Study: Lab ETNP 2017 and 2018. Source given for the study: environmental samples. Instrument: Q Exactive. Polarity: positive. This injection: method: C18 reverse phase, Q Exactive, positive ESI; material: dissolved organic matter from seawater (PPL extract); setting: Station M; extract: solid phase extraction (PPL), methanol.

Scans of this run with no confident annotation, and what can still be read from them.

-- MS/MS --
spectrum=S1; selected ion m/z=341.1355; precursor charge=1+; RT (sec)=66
136.0757:20% [C8H10NO+]
153.1024:12% [C8H13N2O+]
168.0654:10% [C8H10NO3+]
277.1186:9% [C14H17N2O4+ loss of CH2O2 + H2O]
295.1293:13% [C14H19N2O5+ loss of CH2O2]
305.1135:9% [C15H17N2O5+ loss of 2 H2O]
323.1245:31% [C15H19N2O6+ loss of H2O]
323.1609:8%
324.1107:11%
341.1357:100% [C15H21N2O7+ (precursor)]
ID: Best ion formula, uncertain: C15H21N2O7+. Another ion of the same compound would help confirm this.

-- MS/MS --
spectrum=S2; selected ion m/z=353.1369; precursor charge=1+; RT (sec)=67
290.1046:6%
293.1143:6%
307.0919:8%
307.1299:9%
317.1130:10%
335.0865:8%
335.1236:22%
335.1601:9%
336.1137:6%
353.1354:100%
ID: Unassigned.

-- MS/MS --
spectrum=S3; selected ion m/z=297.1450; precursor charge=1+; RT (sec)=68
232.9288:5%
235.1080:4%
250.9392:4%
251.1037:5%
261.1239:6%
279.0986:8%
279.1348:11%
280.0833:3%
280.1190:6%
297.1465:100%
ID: Losses from the precursor: NH3 to 280.1190, H2O to 279.1348, 2 H2O to 261.1239, C2H6O to 251.1037.

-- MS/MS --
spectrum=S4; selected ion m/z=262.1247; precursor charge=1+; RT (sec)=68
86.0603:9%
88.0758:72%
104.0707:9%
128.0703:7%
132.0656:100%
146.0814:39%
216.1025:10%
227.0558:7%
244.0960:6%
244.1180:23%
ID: Small ions: 104.0707 C4H10NO2+, 88.0758 C4H10NO+, 86.0603 C4H8NO+.

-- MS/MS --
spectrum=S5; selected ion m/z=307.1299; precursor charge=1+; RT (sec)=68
98.0601:3% [C5H8NO+]
130.0859:3% [C6H12NO2+]
166.0867:3% [C9H12NO2+]
173.1327:3% [C13H17+]
174.0914:3% [C11H12NO+]
261.1235:4% [C14H17N2O3+ loss of CH2O2]
289.1183:12% [C15H17N2O4+ loss of H2O]
289.1515:6%
290.1043:3%
307.1306:100% [C15H19N2O5+ (precursor)]
ID: Best ion formula, uncertain: C15H19N2O5+. A better scan would help confirm this.

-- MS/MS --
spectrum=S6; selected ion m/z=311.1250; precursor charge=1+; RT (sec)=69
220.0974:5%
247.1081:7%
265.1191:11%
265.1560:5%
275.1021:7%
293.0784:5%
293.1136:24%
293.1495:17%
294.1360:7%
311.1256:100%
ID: Losses from the precursor: H2O to 293.1136, CH2O2 to 265.1191, CH2O2 + H2O to 247.1081.

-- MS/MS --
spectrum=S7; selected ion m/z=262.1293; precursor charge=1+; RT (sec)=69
86.0601:19% [C4H8NO+]
88.0758:84% [C4H10NO+]
104.0707:10% [C4H10NO2+]
118.0860:8% [C5H12NO2+]
132.0656:100% [C5H10NO3+]
146.0813:47% [C6H12NO3+]
212.0912:8% [C10H14NO4+ loss of CH6O2]
216.1032:25%
230.1020:8% [C10H16NO5+ loss of CH4O]
244.1147:20%
ID: Likely formula C11H19NO6 ([M+H]+, ion C11H20NO6+).

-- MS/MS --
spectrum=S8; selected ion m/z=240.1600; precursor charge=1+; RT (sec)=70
148.0752:2%
166.0862:2% [C9H12NO2+ loss of C4H10O]
180.1015:3% [C10H14NO2+ loss of C3H8O]
181.1460:2%
194.1173:4% [C11H16NO2+ loss of C2H6O]
208.1334:2% [C12H18NO2+ loss of CH4O]
222.0748:4%
222.1115:5%
222.1480:4% [C13H20NO2+ loss of H2O]
240.1594:100% [C13H22NO3+ (precursor)]
ID: Composition C13H22NO3+; not identified further.

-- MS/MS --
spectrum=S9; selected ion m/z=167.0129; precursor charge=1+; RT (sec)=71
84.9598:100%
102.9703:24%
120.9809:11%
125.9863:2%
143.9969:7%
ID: Likely inorganic or metal-containing ion.

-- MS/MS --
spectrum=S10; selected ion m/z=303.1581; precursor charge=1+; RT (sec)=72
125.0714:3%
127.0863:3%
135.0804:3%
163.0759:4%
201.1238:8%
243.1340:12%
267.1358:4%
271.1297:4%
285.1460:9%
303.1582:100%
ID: Small ions: 125.0714 C6H9N2O+.

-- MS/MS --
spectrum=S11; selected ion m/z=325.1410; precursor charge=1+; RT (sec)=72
261.0872:4% [C13H13N2O4+ loss of C2H8O2]
262.1078:4% [C14H16NO4+ loss of CH5NO2]
279.0974:5% [C13H15N2O5+ loss of C2H6O]
279.1337:6% [C14H19N2O4+ loss of CH2O2]
289.1179:4% [C15H17N2O4+ loss of 2 H2O]
307.0927:8%
307.1295:16% [C15H19N2O5+ loss of H2O]
307.1651:5%
308.1174:5%
325.1414:100% [C15H21N2O6+ (precursor)]
ID: Likely formula C15H20N2O6 ([M+H]+, ion C15H21N2O6+).

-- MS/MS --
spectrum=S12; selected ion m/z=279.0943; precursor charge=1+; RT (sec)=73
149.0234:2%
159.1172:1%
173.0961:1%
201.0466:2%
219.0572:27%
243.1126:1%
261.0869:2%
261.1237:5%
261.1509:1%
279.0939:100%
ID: Best ion formula, uncertain: C18H16OP+.

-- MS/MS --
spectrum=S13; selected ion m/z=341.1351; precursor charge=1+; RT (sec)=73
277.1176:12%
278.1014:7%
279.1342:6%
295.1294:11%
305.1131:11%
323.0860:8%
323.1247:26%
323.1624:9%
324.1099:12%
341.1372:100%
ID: Losses from the precursor: NH3 to 324.1099, H2O to 323.1247, 2 H2O to 305.1131, CH2O2 to 295.1294.

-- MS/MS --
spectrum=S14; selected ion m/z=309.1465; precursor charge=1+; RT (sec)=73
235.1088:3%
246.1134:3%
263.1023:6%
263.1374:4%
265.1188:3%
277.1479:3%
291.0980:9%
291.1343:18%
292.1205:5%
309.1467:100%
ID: Losses from the precursor: NH3 to 292.1205.

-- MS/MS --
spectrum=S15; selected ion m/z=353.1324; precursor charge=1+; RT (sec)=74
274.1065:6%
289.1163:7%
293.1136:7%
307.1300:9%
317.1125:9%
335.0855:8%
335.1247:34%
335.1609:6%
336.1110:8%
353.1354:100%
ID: Losses from the precursor: 2 H2O to 317.1125, CH2O2 + H2O to 289.1163.
